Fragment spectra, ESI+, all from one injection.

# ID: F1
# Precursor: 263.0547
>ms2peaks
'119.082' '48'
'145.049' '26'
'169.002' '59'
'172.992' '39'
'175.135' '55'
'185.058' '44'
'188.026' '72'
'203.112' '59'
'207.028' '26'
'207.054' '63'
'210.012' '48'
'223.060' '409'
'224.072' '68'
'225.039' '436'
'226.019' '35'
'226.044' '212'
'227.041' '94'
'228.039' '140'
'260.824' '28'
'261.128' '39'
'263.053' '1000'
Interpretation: Likely siloxane background ion. This scan alone may not settle the call. Eluted at 4.8 min.

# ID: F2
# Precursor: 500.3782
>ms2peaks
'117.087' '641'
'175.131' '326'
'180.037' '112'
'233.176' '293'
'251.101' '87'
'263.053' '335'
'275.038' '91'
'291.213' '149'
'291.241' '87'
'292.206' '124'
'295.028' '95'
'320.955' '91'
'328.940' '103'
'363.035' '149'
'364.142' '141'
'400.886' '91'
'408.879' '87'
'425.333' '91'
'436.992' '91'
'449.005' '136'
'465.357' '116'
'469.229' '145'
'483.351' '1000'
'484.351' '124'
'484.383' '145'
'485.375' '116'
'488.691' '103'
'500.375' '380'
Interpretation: Ion formula probably C24H54NO9+. This scan alone may not settle the call. Eluted at 4.8 min.

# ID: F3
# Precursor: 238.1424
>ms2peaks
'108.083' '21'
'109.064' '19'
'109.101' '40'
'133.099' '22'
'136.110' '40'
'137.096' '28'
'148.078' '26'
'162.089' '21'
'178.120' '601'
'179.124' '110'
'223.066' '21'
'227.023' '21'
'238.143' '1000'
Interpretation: Ion formula probably C13H20NO3+. Eluted at 4.8 min.
Peaks: 109.101 C8H13+ | 136.110 C9H14N+ | 137.096 C9H13O+ | 178.120 C11H16NO+ (C2H4O2 lost) | 238.143 C13H20NO3+ (precursor)

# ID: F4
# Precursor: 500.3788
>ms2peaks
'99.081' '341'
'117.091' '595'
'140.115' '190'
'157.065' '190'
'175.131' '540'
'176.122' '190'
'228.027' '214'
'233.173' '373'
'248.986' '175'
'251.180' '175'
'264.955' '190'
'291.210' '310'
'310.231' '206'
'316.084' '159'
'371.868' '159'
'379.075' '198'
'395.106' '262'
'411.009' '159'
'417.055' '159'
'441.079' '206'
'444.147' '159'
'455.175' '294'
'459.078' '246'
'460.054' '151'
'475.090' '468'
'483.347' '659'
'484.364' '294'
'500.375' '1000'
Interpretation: Likely PPG (8), CC(O)COC(C)COC(C)COC(C)COC(C)COC(C)COC(C)COC(C)CO (C24H50O9, [M+NH4]+). Some main peaks are unassigned, so the spectrum may be mixed. Eluted at 4.8 min.

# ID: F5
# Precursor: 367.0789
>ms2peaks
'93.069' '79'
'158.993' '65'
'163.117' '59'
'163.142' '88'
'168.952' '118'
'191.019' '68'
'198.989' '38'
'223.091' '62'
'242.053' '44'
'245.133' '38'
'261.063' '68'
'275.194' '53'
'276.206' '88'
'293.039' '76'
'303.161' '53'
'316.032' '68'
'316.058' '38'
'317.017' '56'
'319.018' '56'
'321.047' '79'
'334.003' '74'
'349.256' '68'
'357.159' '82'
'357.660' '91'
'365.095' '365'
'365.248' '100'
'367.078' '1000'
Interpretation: Ion formula probably C18H16NaO7+. This scan alone may not settle the call. Eluted at 4.9 min.

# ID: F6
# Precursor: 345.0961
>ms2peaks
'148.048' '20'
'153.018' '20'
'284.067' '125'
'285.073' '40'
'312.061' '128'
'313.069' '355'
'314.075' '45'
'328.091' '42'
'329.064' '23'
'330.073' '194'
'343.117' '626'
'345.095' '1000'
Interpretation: Composition C18H17O7+; not identified further. Class: Flavonoids. Eluted at 4.9 min.
Peaks: 313.069 C17H13O6+ (CH4O lost) | 345.095 C18H17O7+ (precursor)

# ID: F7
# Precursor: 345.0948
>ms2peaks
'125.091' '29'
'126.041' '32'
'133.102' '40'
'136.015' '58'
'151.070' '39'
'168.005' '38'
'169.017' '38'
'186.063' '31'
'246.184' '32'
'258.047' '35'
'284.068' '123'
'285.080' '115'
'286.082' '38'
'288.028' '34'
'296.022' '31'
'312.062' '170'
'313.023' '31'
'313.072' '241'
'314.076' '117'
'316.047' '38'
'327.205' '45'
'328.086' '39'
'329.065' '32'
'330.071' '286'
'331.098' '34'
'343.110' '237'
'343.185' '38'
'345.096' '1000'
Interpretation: C18H17O7+; most likely C18H16O7 as [M+H]+. No structure assigned. Eluted at 4.9 min.
Peaks: 133.102 C10H13+ | 313.072 C17H13O6+ (CH4O lost) | 329.065 C17H13O7+ (CH4 lost) | 345.096 C18H17O7+ (precursor)

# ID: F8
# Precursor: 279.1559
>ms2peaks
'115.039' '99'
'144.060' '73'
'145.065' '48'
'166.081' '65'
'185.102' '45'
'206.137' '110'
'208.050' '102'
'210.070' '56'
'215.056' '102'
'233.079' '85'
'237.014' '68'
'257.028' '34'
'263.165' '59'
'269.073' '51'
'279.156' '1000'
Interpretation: Ion formula probably C14H24NaO4+. Another ion of the same compound would help confirm this. Eluted at 5.0 min.

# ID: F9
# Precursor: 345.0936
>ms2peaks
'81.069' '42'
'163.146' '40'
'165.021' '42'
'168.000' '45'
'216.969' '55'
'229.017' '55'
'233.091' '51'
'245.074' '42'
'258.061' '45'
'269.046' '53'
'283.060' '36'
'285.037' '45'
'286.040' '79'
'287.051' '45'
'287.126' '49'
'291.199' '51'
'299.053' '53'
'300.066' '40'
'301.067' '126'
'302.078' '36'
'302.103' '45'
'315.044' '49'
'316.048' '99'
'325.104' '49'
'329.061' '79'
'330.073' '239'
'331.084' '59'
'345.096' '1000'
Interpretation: Composition C18H17O7+; not identified further. This scan alone may not settle the call. Eluted at 5.1 min.

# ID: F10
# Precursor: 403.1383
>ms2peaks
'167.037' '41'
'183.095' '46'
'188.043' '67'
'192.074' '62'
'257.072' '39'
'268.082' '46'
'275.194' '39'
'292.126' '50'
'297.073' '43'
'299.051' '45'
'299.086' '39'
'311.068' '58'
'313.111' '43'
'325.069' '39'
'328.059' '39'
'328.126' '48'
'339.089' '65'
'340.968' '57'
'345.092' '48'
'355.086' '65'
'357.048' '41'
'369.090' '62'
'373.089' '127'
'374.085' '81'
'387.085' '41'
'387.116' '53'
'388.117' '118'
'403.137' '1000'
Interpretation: Composition C21H23O8+; not identified further. This scan alone may not settle the call. Eluted at 5.1 min.

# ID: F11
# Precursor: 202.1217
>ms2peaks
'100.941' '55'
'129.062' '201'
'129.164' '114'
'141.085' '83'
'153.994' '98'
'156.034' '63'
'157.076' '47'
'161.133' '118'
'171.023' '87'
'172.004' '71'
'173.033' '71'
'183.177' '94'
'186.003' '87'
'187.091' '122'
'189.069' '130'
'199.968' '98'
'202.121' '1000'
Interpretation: No confident match or formula. Eluted at 5.2 min.

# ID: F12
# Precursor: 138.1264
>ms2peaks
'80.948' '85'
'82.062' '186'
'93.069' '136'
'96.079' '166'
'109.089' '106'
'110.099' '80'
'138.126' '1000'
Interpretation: Composition C9H16N+; not identified further. This scan alone may not settle the call. Eluted at 5.2 min.

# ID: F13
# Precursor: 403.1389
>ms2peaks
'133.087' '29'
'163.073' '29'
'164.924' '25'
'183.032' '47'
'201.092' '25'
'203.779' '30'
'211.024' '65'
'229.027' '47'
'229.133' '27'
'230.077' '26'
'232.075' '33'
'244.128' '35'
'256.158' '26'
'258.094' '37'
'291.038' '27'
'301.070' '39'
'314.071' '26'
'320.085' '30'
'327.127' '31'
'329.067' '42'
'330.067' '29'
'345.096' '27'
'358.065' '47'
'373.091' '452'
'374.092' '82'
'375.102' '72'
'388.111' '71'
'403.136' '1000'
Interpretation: Likely Nobiletin, COc1ccc(-c2cc(=O)c3c(OC)c(OC)c(OC)c(OC)c3o2)cc1OC or a close isomer (C21H22O8, [M+H]+). Eluted at 5.2 min.
Peaks: 163.073 C10H11O2+ | 201.092 C13H13O2+ | 211.024 C9H7O6+ | 301.070 C16H13O6+ | 329.067 C17H13O7+ (C4H10O lost) | 345.096 C18H17O7+ (C3H6O lost) | 373.091 C19H17O8+ (C2H6 lost) | 375.102 C19H19O8+ (C2H4 lost) | 403.136 C21H23O8+ (precursor)
Chance of each structure for C21H22O8 [M+H]+: 35% Nobiletin, COc1ccc(-c2cc(=O)c3c(OC)c(OC)c(OC)c(OC)c3o2)cc1OC | 11% COc1ccc(OC)c(-c2cc(=O)c3c(OC)c(OC)c(OC)c(OC)c3o2)c1 | 4% 2-(2,4-dimethoxyphenyl)-5,6,7,8-tetramethoxychromen-4-one, COc1ccc(-c2cc(=O)c3c(OC)c(OC)c(OC)c(OC)c3o2)c(OC)c1 | 50% not listed

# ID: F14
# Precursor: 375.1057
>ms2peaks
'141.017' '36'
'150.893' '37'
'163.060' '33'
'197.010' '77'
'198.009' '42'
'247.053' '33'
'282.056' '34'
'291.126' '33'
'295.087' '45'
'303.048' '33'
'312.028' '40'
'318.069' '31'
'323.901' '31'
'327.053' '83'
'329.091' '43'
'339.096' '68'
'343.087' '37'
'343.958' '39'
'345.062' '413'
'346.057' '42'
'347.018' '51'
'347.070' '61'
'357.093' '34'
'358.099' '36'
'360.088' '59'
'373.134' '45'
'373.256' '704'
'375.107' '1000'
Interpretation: Composition C19H19O8+; not identified further. This scan alone may not settle the call. Eluted at 5.2 min.

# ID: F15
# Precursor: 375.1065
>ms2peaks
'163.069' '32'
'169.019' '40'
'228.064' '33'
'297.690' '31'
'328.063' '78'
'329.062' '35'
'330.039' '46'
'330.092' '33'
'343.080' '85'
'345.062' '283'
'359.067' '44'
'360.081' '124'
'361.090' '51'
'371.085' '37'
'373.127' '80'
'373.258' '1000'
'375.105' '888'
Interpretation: C19H19O8+; most likely C19H18O8 as [M+H]+. No structure assigned. Eluted at 5.3 min.

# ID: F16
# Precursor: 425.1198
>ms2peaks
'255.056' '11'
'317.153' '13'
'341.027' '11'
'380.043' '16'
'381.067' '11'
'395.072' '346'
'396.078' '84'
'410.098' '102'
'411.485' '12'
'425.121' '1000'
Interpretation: C21H22NaO8+; most likely C21H22O8 as [M+Na]+. No structure assigned. Class: Flavonoids. This scan alone may not settle the call. Eluted at 5.3 min.
Peaks: 395.072 C19H16NaO8+ (C2H6 lost) | 425.121 C21H22NaO8+ (precursor)

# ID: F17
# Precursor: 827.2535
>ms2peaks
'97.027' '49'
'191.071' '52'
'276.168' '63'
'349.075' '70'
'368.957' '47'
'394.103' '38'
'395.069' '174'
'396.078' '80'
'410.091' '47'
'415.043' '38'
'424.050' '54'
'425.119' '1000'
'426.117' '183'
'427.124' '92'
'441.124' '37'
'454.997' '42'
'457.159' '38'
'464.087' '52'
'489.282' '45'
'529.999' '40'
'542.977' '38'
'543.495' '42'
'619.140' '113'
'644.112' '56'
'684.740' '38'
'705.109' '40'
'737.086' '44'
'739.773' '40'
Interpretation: [2M+Na]+ of C21H22O8; a weak lead is Nobiletin, COc1ccc(-c2cc(=O)c3c(OC)c(OC)c(OC)c(OC)c3o2)cc1OC or something close to it. Class: Flavonoids. Another ion of the same compound would help confirm this. Eluted at 5.3 min.
Peaks: 191.071 C11H11O3+

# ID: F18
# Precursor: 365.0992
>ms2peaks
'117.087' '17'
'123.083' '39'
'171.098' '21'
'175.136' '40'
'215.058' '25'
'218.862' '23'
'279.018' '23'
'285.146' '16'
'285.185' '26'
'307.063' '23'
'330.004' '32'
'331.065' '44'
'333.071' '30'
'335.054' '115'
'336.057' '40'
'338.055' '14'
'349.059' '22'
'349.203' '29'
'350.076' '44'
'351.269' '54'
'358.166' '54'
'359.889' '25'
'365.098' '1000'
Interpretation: C19H18NaO6+; most likely C19H18O6 as [M+Na]+. No structure assigned. Eluted at 5.3 min.

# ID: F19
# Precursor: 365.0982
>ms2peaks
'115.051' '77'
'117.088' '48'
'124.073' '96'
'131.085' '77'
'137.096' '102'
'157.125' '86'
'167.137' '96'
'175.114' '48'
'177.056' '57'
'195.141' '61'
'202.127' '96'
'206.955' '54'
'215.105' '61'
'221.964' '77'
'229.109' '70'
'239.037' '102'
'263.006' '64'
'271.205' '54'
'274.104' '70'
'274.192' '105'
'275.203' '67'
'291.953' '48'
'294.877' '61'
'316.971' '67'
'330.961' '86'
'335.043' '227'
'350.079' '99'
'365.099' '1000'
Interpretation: Composition C19H18NaO6+; not identified further. This scan alone may not settle the call. Eluted at 5.3 min.

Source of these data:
Organism or sample type: Citrus sinensis
Instrument: maXis 4G
This injection: material: leaf; extract: ethanol (100%)
Title: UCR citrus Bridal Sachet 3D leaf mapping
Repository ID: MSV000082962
